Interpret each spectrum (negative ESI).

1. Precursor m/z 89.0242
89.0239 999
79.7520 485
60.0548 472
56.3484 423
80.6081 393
Composition C3H5O3-; not identified further. This scan alone may not settle the call. Some main peaks are unassigned, so the spectrum may be mixed. RT = 8.7 min Energy setting: 35.

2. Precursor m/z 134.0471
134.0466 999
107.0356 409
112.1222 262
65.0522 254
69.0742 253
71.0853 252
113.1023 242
Tentative composition C5H4N5-. This scan alone may not settle the call. RT = 8.8 min Energy setting: 35.

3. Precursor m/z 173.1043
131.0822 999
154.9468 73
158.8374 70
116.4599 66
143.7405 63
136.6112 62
Likely formula C6H14N4O2 ([M-H]-, ion C6H13N4O2-). Class: Carboxylic acids and derivatives. RT = 8.7 min Energy setting: 35.
Peaks: 131.0822: C5H11N2O2- (loss of CH2N2)
Possible structures for C6H14N4O2 [M-H]- (probability): Arginine, NC(N)=NCCCC(N)C(=O)O 0.32; none of these 0.68

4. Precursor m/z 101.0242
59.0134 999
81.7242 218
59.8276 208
Likely formula C4H6O3 ([M-H]-, ion C4H5O3-). This scan alone may not settle the call. RT = 8.7 min Energy setting: 35.
Peaks: 59.0134: C2H3O2- (loss of C2H2O)
Possible structures for C4H6O3 [M-H]- (probability): Acetic anhydride, CC(=O)OC(C)=O 0.18; 3,4-dihydroxybut-3-en-2-one, CC(=O)C(O)=CO 0.15; Methyl pyruvate, COC(=O)C(C)=O 0.03; none of these 0.64

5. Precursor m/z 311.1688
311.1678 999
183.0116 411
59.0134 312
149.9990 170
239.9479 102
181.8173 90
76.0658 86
Likely formula C17H28O3S ([M-H]-, ion C17H27O3S-). Class: Benzene and substituted derivatives. This scan alone may not settle the call. RT = 8.8 min Energy setting: 35.
Peaks: 311.1678: C17H27O3S- precursor; 183.0116: C8H7O3S- (loss of C9H20); 59.0134: C2H3O2-
Possible structures for C17H28O3S [M-H]- (probability): 4-undecan-3-ylbenzenesulfonic acid, CCCCCCCCC(CC)c1ccc(S(=O)(=O)O)cc1 0.05; C11-LAS, CCCCCCC(CCCC)c1ccc(S(=O)(=O)O)cc1 0.05; 4-undecan-4-ylbenzenesulfonic acid, CCCCCCCC(CCC)c1ccc(S(=O)(=O)O)cc1 (in silico) 0.03; 4-undecylbenzenesulfonic acid, CCCCCCCCCCCc1ccc(S(=O)(=O)O)cc1 0.03; none of these 0.84

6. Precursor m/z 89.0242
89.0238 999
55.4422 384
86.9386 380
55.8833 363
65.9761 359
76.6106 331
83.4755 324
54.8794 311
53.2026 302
Composition C3H5O3-; not identified further. This scan alone may not settle the call. Some main peaks are unassigned, so the spectrum may be mixed. RT = 8.6 min Energy setting: 35.

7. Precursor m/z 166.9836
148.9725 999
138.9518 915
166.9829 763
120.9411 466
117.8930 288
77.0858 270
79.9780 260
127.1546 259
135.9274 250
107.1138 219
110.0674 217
Likely inorganic or metal-containing ion. RT = 8.7 min Energy setting: 35.

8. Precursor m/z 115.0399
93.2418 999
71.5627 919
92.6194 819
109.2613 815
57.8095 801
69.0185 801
Tentative composition C5H7O3-. This scan alone may not settle the call. Some main peaks are unassigned, so the spectrum may be mixed. The spectrum may be mixed. RT = 8.6 min Energy setting: 35.

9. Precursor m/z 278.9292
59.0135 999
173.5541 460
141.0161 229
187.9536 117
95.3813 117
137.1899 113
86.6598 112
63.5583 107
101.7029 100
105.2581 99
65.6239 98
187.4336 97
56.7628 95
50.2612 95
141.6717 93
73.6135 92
Probably not a sample metabolite as such: salt cluster ion, C4H6O8ClNaK-. This scan alone may not settle the call. RT = 8.6 min Energy setting: 35.

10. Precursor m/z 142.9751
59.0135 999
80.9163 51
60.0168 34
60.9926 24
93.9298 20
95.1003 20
Tentative composition C2H4ClO5-. This ion alone may not settle the call. The spectrum may be mixed. RT = 8.7 min Energy setting: 35.

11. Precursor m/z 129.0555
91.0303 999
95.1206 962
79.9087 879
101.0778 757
Composition C6H9O3-; not identified further. This scan alone may not settle the call. Some main peaks are unassigned, so the spectrum may be mixed. RT = 8.6 min Energy setting: 35.

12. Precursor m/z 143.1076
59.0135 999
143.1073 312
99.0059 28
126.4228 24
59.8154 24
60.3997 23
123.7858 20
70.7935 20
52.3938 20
Composition C8H15O2-; not identified further. RT = 8.7 min Energy setting: 35.
Peaks: 143.1073: C8H15O2- precursor; 59.0135: C2H3O2- (loss of C6H12)

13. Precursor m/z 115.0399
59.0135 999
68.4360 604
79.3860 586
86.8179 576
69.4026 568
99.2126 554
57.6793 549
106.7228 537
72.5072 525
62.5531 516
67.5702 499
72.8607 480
Composition C5H7O3-; not identified further. This scan alone may not settle the call. Some main peaks are unassigned, so the spectrum may be mixed. The spectrum may be mixed. RT = 8.7 min Energy setting: 35.

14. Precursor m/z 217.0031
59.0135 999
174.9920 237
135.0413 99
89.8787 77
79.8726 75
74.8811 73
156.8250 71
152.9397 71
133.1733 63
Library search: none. Formula candidates: C4H11O6P2- (score 0.16, explains 44%). Mass differences fit C2H2O to 174.9920. RT = 8.7 min Energy setting: 35.

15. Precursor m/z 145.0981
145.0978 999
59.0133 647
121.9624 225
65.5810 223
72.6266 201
Composition C6H13N2O2-; not identified further. This scan alone may not settle the call. RT = 8.7 min Energy setting: 35.

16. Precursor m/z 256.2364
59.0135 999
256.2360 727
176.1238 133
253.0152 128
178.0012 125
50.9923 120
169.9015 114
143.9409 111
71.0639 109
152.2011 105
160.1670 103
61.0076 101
Composition C16H31O2-; not identified further. What was isolated is the M+1 isotope of that ion. RT = 8.7 min Energy setting: 35.

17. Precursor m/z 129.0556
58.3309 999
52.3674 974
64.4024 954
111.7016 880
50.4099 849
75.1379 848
Tentative composition C6H9O3-. This scan alone may not settle the call. Some main peaks are unassigned, so the spectrum may be mixed. RT = 8.7 min Energy setting: 35.

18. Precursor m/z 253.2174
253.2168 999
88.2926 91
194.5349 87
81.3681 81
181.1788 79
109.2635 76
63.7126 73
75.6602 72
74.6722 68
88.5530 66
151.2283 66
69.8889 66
Tentative composition C16H29O2-. This scan alone may not settle the call. RT = 8.8 min Energy setting: 35.

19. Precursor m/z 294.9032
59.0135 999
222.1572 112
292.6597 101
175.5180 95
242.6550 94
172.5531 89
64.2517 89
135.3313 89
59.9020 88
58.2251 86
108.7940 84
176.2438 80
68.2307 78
Probably not a sample metabolite as such: salt cluster ion, C4H6O8ClK2-. This scan alone may not settle the call. RT = 8.7 min Energy setting: 35.

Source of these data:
Organism or sample type: Vibrio cholerae
Instrument: Thermo Fusion Orbitrap
Study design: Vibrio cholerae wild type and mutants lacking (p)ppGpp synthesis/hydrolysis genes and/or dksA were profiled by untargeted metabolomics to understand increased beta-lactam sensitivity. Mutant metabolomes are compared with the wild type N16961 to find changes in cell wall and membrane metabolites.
Method: hilic neg
Strain: N16961 background
Material: bacterial cells
Sample: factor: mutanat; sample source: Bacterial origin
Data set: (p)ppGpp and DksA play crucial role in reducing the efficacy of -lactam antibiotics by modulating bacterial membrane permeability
